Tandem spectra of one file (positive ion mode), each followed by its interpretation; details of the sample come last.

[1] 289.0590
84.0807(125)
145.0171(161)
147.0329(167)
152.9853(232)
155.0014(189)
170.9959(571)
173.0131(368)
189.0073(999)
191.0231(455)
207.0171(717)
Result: Reads as metal adduct ion. Confidence 0.63. Elutes at 0.5 min.

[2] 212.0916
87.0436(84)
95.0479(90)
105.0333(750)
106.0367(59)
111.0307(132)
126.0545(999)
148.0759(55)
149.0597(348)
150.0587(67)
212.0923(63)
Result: Ion C10H14NO4+, likely [M+H]+ of C10H13NO4; structure open. A better scan would help confirm this. Confidence 0.77. Elutes at 0.4 min.
Assigned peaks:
  212.0923 C10H14NO4+ precursor
  149.0597 C9H9O2+ loss of CH5NO2
  148.0759 C9H10NO+ loss of CH2O2 + H2O
  126.0545 C6H8NO2+ loss of C4H6O2
  105.0333 C7H5O+
  95.0479 C6H7O+
  87.0436 C4H7O2+

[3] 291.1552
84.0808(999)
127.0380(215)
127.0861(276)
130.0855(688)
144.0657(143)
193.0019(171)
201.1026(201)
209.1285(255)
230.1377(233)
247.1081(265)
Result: Low-mass fragments fit 84.0808 C5H10N+. Formula candidates: C12H23N2O6+ 0.32. Elutes at 0.4 min.

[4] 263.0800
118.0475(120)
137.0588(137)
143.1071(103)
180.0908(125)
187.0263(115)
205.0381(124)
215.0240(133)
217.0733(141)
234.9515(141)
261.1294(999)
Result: Precursor loses CH2O2 to 217.0733. Elutes at 0.9 min.

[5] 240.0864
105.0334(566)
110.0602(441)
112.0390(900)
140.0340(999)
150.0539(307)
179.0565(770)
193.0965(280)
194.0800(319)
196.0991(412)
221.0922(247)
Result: Ion C11H14NO5+, likely [M+H]+ of C11H13NO5; structure open. Confidence 0.72. Elutes at 0.4 min.
Assigned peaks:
  196.0991 C10H14NO3+ loss of CO2
  194.0800 C10H12NO3+ loss of CH2O2
  150.0539 C8H8NO2+ loss of C3H6O3
  140.0340 C6H6NO3+
  112.0390 C5H6NO2+
  110.0602 C6H8NO+
  105.0334 C7H5O+

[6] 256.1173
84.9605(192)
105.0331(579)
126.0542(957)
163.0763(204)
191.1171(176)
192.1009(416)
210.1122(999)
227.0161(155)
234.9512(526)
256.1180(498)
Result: Tentative composition C12H18NO5+. A better scan would help confirm this. Confidence 0.79. Elutes at 0.6 min.
Assigned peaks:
  256.1180 C12H18NO5+ precursor
  210.1122 C11H16NO3+ loss of CH2O2
  192.1009 C11H14NO2+ loss of CH2O2 + H2O
  163.0763 C10H11O2+ loss of C2H7NO3
  126.0542 C6H8NO2+
  105.0331 C7H5O+

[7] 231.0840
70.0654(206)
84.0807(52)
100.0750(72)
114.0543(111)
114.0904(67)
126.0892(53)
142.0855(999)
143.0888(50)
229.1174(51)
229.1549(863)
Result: Low-mass fragments fit 84.0807 C5H10N+, 70.0654 C4H8N+. Elutes at 0.4 min.

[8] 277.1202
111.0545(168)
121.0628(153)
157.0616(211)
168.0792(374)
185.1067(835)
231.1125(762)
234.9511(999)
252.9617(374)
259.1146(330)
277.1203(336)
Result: Reads as metal adduct ion. Confidence 0.54. Elutes at 0.7 min.

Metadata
Organism: Homo sapiens
Acquired on: impact
Sample metadata: method: C18 RP-UHPLC, positive mode, Bruker Maxis Impact; material: Urine
Data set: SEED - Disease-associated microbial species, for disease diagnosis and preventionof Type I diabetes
